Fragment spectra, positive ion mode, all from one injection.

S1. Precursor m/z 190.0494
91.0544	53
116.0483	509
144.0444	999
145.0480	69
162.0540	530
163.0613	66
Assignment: Likely Kynurenic acid, O=C(O)c1cc(=O)c2ccccc2[nH]1 (C10H7NO3, [M+H]+). Confidence 0.89. Observed at 3.4 min.
Fragment ions: 91.0544: C7H7+; 116.0483: C8H6N+; 144.0444: C9H6NO+; 162.0540: C9H8NO2+
Possible structures for C10H7NO3 [M+H]+ (probability): Kynurenic acid, O=C(O)c1cc(=O)c2ccccc2[nH]1, p=0.89; something else, p=0.11

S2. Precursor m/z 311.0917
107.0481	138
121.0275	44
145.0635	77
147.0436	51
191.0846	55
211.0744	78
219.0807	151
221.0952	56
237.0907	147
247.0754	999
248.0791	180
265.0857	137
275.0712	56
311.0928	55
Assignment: Likely formula C18H14O5 ([M+H]+, ion C18H15O5+). Confidence 0.88. Observed at 3.5 min.
Fragment ions: 107.0481: C7H7O+; 121.0275: C7H5O2+; 145.0635: C10H9O+; 147.0436: C9H7O2+; 191.0846: C15H11+; 211.0744: C14H11O2+; 219.0807: C16H11O+; 221.0952: C16H13O+; 237.0907: C16H13O2+; 247.0754: C17H11O2+; 265.0857: C17H13O3+; 275.0712: C18H11O3+; 311.0928: C18H15O5+ precursor

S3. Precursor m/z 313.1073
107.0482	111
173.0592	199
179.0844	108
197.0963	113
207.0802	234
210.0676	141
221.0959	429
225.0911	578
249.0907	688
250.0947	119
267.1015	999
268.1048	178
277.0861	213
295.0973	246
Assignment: Likely formula C18H16O5 ([M+H]+, ion C18H17O5+). Confidence 0.90. Observed at 3.7 min.
Fragment ions: 107.0482: C7H7O+; 173.0592: C11H9O2+; 179.0844: C14H11+; 197.0963: C14H13O+; 207.0802: C15H11O+; 221.0959: C16H13O+; 225.0911: C15H13O2+; 249.0907: C17H13O2+; 267.1015: C17H15O3+; 277.0861: C18H13O3+; 295.0973: C18H15O4+

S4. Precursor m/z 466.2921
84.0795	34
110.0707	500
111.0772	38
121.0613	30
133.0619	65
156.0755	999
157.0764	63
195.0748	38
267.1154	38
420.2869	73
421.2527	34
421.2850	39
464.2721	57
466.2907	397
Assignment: Best ion formula, uncertain: C24H40N3O6+. Confidence 0.62. Observed at 3.8 min.
Fragment ions: 110.0707: C5H8N3+; 133.0619: C4H9N2O3+; 156.0755: C6H10N3O2+; 420.2869: C23H38N3O4+; 466.2907: C24H40N3O6+ precursor

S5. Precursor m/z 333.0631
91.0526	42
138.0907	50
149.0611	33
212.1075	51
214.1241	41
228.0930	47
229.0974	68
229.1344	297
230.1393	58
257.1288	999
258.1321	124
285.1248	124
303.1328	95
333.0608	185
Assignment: Composition C12H14N4NaO4S+; not identified further. This ion alone may not settle the call. Some main peaks are unassigned, so the spectrum may be mixed. Observed at 3.9 min.

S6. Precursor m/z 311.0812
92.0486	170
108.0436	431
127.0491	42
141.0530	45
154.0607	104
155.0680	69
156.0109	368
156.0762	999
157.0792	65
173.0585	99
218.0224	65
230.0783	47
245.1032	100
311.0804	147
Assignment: Likely Sulfadimethoxine, COc1cc(NS(=O)(=O)c2ccc(N)cc2)nc(OC)n1 (C12H14N4O4S, [M+H]+). Likely class: Benzene and substituted derivatives. Confidence 0.79. Observed at 3.9 min.
Fragment ions: 92.0486: C6H6N+ (piece *c1ccc(N)cc1); 108.0436: C6H6NO+; 127.0491: C5H7N2O2+; 141.0530: C7H9O3+; 154.0607: C6H8N3O2+ (piece *Nc1cc(OC)nc(OC)n1); 156.0109: C6H6NO2S+ (piece *S(=O)(=O)c1ccc(N)cc1); 156.0762: C6H10N3O2+ (piece *Nc1cc(OC)nc(OC)n1); 218.0224: C6H8N3O4S+ (piece *S(=O)(=O)Nc1cc(OC)nc(OC)n1); 245.1032: C12H13N4O2+; 311.0804: C12H15N4O4S+ precursor
Possible structures for C12H14N4O4S [M+H]+ (probability): Sulfadimethoxine, COc1cc(NS(=O)(=O)c2ccc(N)cc2)nc(OC)n1, p=0.79; sulphamoprine, COc1cc(OC)nc(NS(=O)(=O)c2ccc(N)cc2)n1, p=0.09; Sulfadoxine, COc1ncnc(NS(=O)(=O)c2ccc(N)cc2)c1OC, p=0.05; something else, p=0.07

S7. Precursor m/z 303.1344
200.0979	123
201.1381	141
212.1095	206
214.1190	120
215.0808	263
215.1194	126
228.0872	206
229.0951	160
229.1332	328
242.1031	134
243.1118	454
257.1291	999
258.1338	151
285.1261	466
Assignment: Likely formula C16H18N2O4 ([M+H]+, ion C16H19N2O4+). Confidence 0.78. Observed at 3.9 min.
Fragment ions: 201.1381: C13H17N2+; 215.0808: C12H11N2O2+; 215.1194: C13H15N2O+; 229.0951: C13H13N2O2+; 229.1332: C14H17N2O+; 243.1118: C14H15N2O2+; 257.1291: C15H17N2O2+

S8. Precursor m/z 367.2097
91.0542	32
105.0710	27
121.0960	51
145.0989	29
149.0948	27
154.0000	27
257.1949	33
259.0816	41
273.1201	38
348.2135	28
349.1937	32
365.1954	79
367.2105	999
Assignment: Best ion formula, uncertain: C18H32NaO6+. This scan alone may not settle the call. Observed at 4.0 min.

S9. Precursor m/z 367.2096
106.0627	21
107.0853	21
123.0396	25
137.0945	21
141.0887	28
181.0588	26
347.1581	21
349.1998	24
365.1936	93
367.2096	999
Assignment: Best ion formula, uncertain: C18H32NaO6+. This scan alone may not settle the call. Observed at 4.0 min.

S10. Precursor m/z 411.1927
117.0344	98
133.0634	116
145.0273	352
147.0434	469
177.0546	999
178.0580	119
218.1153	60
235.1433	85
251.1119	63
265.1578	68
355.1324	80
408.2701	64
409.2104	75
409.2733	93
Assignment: Likely COc1cc(C=CC(=O)NCCCCNC(=O)C=Cc2ccc(O)cc2)ccc1O (C23H26N2O5, [M+H]+). Confidence 0.75. Observed at 4.0 min.
Fragment ions: 117.0344: C8H5O+; 133.0634: C9H9O+; 145.0273: C9H5O2+; 147.0434: C9H7O2+ coumaroyl acylium; 177.0546: C10H9O3+ feruloyl acylium; 218.1153: C13H16NO2+ (piece *CCCCNC(=O)C=Cc1ccc(O)cc1); 235.1433: C13H19N2O2+ (piece *NCCCCNC(=O)C=Cc1ccc(O)cc1); 265.1578: C19H21O+
Possible structures for C23H26N2O5 [M+H]+ (probability): COc1cc(C=CC(=O)NCCCCNC(=O)C=Cc2ccc(O)cc2)ccc1O, p=0.75; something else, p=0.25

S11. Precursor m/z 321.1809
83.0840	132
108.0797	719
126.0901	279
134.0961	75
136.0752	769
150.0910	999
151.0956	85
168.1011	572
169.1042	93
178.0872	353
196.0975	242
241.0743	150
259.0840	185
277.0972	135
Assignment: Likely formula C17H24N2O4 ([M+H]+, ion C17H25N2O4+). Confidence 0.88. Observed at 4.0 min.
Fragment ions: 83.0840: C6H11+; 108.0797: C7H10N+; 126.0901: C7H12NO+; 134.0961: C9H12N+; 136.0752: C8H10NO+; 150.0910: C9H12NO+; 168.1011: C9H14NO2+; 178.0872: C10H12NO2+; 196.0975: C10H14NO3+

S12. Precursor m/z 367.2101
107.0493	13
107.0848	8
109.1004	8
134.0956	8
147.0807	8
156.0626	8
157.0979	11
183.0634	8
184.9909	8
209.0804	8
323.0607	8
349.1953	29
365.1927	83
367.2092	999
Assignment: Best ion formula, uncertain: C18H32NaO6+. This scan alone may not settle the call. Observed at 4.1 min.

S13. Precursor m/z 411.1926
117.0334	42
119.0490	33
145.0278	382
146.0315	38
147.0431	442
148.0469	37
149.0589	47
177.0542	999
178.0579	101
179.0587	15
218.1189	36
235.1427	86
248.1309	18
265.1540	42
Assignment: Likely COc1cc(C=CC(=O)NCCCCNC(=O)C=Cc2ccc(O)cc2)ccc1O (C23H26N2O5, [M+H]+). Confidence 0.72. Observed at 4.1 min.
Fragment ions: 117.0334: C8H5O+; 145.0278: C9H5O2+; 147.0431: C9H7O2+ coumaroyl acylium; 149.0589: C9H9O2+; 177.0542: C10H9O3+ feruloyl acylium; 235.1427: C13H19N2O2+ (piece *NCCCCNC(=O)C=Cc1ccc(O)cc1); 265.1540: C14H21N2O3+
Possible structures for C23H26N2O5 [M+H]+ (probability): COc1cc(C=CC(=O)NCCCCNC(=O)C=Cc2ccc(O)cc2)ccc1O, p=0.72; Coumaroyl feruloylputrescine, COc1cc(C=CC(=O)N(CCCCN)C(=O)C=Cc2ccc(O)cc2)ccc1O, p=0.04; something else, p=0.24

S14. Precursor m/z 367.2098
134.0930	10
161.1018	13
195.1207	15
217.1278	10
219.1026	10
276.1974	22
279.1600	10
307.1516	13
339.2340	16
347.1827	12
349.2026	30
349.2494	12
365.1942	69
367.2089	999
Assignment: Best ion formula, uncertain: C18H32NaO6+. This scan alone may not settle the call. Observed at 4.1 min.

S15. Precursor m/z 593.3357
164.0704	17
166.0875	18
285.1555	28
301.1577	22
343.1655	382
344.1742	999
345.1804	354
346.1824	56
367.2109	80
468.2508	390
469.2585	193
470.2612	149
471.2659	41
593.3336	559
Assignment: Likely formula C33H44N4O6 ([M+H]+, ion C33H45N4O6+). Likely class: Tetrapyrroles and derivatives. Confidence 0.87. Observed at 4.2 min.
Fragment ions: 344.1742: C22H22N3O+; 469.2585: C28H37O6+; 470.2612: C26H36N3O5+; 593.3336: C33H45N4O6+ precursor
Possible structures for C33H44N4O6 [M+H]+ (probability): CCC1=C(C)C(=O)NC1CC1=NC(=Cc2[nH]c(CC3NC(=O)C(CC)C3C)c(C)c2CCC(=O)O)C(CCC(=O)O)=C1C (in silico), p=0.12; CCC=C(C)C(Cc1[nH]c(C=C2N=C(CC3NC(=O)C(C)=C3CC)C(C)=C2CCC(=O)O)c(CCC(=O)O)c1C)NC=O, p=0.04; something else, p=0.84

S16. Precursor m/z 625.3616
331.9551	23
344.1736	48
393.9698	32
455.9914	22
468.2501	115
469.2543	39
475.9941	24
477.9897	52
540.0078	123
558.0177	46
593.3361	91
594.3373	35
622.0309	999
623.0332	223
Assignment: Composition C34H49N4O7+; not identified further. This scan alone may not settle the call. Some main peaks are unassigned, so the spectrum may be mixed. Observed at 4.2 min.

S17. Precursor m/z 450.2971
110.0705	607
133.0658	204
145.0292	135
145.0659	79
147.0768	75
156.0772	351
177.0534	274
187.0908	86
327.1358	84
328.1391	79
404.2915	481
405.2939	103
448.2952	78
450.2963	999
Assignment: Best ion formula, uncertain: C24H40N3O5+. This scan alone may not settle the call. Confidence 0.90. Observed at 4.3 min.
Fragment ions: 110.0705: C5H8N3+; 133.0658: C9H9O+; 145.0292: C9H5O2+; 145.0659: C10H9O+; 147.0768: C5H11N2O3+; 156.0772: C6H10N3O2+; 177.0534: C10H9O3+; 404.2915: C23H38N3O3+; 450.2963: C24H40N3O5+ precursor

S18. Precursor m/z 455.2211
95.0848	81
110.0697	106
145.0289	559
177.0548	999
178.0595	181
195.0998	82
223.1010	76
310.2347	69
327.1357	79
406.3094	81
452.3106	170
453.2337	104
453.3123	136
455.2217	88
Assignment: Likely formula C25H30N2O6 ([M+H]+, ion C25H31N2O6+). This scan alone may not settle the call. Confidence 0.93. Observed at 4.3 min.
Fragment ions: 95.0848: C7H11+; 145.0289: C9H5O2+; 177.0548: C10H9O3+; 195.0998: C11H15O3+
Possible structures for C25H30N2O6 [M+H]+ (probability): COc1cc(C=CC(=O)NCCCCCNC(=O)C=Cc2ccc(O)c(OC)c2)ccc1O (in silico), p=0.19; something else, p=0.81

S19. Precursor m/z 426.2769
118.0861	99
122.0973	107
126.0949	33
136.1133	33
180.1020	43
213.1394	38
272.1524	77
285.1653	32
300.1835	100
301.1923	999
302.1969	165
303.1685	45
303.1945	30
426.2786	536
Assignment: Best ion formula, uncertain: C25H36N3O3+. Confidence 0.69. Observed at 4.4 min.
Fragment ions: 118.0861: C5H12NO2+; 122.0973: C8H12N+; 180.1020: C10H14NO2+; 303.1685: C17H23N2O3+; 426.2786: C25H36N3O3+ precursor

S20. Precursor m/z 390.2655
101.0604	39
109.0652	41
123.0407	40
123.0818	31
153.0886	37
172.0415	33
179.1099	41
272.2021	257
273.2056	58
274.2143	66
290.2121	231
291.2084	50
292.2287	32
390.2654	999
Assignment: Best ion formula, uncertain: C23H36NO4+. This scan alone may not settle the call. Confidence 0.78. Observed at 4.5 min.
Fragment ions: 101.0604: C5H9O2+; 109.0652: C7H9O+; 123.0818: C8H11O+; 153.0886: C9H13O2+; 272.2021: C18H26NO+; 274.2143: C18H28NO+; 290.2121: C18H28NO2+; 291.2084: C22H27+; 292.2287: C18H30NO2+; 390.2654: C23H36NO4+ precursor

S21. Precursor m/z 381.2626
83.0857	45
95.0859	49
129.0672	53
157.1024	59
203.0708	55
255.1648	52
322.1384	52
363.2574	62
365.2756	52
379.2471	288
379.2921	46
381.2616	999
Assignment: Best ion formula, uncertain: C20H38NaO5+. This scan alone may not settle the call. Observed at 4.9 min.

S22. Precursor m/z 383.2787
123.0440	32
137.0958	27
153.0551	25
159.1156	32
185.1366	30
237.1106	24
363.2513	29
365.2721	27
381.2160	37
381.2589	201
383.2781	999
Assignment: Best ion formula, uncertain: C22H39O5+. This scan alone may not settle the call. Observed at 5.0 min.

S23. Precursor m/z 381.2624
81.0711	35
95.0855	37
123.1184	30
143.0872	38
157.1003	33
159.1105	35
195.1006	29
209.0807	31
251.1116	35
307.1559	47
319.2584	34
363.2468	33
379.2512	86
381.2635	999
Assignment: Best ion formula, uncertain: C20H38NaO5+. This scan alone may not settle the call. Observed at 5.1 min.

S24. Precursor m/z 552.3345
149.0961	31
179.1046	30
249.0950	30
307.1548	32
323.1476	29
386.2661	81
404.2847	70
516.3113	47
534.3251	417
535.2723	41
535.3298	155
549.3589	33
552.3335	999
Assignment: Best ion formula, uncertain: C33H46NO6+. Confidence 0.82. Observed at 5.2 min.
Fragment ions: 149.0961: C10H13O+; 179.1046: C11H15O2+; 307.1548: C17H23O5+; 323.1476: C17H23O6+; 386.2661: C24H36NO3+; 516.3113: C33H42NO4+; 534.3251: C33H44NO5+; 552.3335: C33H46NO6+ precursor

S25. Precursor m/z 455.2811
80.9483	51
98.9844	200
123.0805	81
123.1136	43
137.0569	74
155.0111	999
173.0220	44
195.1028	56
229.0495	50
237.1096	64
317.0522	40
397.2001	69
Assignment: Composition C21H44O8P+; not identified further. Observed at 6.6 min.

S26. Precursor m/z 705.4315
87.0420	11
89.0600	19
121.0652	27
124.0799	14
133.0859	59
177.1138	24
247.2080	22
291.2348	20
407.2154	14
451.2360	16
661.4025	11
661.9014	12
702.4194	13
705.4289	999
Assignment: Best ion formula, uncertain: C32H65O16+. This scan alone may not settle the call. Confidence 0.76. Observed at 6.9 min.
Fragment ions: 87.0420: C4H7O2+; 89.0600: C4H9O2+; 121.0652: C8H9O+; 133.0859: C6H13O3+; 661.4025: C30H61O15+; 705.4289: C32H65O16+ precursor
Possible structures for C32H66O17 [M+H-H2O]+ (probability): HO-PEG16-OH, OCCOCCOCCOCCOCCOCCOCCOCCOCCOCCOCCOCCOCCOCCOCCOCCO, p=0.30; something else, p=0.70

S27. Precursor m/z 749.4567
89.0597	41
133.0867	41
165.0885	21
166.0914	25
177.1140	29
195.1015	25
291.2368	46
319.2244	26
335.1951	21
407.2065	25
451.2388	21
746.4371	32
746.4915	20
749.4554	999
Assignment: Best ion formula, uncertain: C34H69O17+. This scan alone may not settle the call. Observed at 6.9 min.

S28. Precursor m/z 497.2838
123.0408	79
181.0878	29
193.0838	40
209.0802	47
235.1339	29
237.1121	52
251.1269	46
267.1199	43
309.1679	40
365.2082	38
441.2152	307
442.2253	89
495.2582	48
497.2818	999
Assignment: Best ion formula, uncertain: C24H41N4O5S+. This scan alone may not settle the call. Confidence 0.65. Observed at 8.0 min.
Fragment ions: 123.0408: C2H7N2O4+; 181.0878: C7H17O3S+; 441.2152: C20H33N4O5S+; 497.2818: C24H41N4O5S+ precursor
Possible structures for C24H40N4O5S [M+H]+ (probability): Cc1c(C)c(S(=O)(=O)NC(N)=NCCCC(N)C(=O)OC(C)(C)C)c(C)c2c1OC(C)(C)CC2, p=0.36; something else, p=0.64

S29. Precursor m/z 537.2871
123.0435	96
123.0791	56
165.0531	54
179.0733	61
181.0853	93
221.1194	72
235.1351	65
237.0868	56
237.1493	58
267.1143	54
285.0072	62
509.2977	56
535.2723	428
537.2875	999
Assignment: Best ion formula, uncertain: C33H37N4O3+. This scan alone may not settle the call. Confidence 0.68. Observed at 8.5 min.
Fragment ions: 123.0435: C7H7O2+; 123.0791: C8H11O+; 165.0531: C9H9O3+; 181.0853: C10H13O3+; 237.1493: C14H21O3+; 537.2875: C33H37N4O3+ precursor

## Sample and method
Organism: Ceratotherium simum simum
Acquired on: maXis
Study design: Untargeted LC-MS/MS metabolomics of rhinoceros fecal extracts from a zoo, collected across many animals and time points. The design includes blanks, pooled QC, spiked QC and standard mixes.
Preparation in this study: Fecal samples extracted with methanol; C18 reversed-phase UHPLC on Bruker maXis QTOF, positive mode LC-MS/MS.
Extract: methanol
Material: feces
Method: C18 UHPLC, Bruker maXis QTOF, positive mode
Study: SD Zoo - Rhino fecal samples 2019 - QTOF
Tags: rhino, transition, fecal metabolome
MassIVE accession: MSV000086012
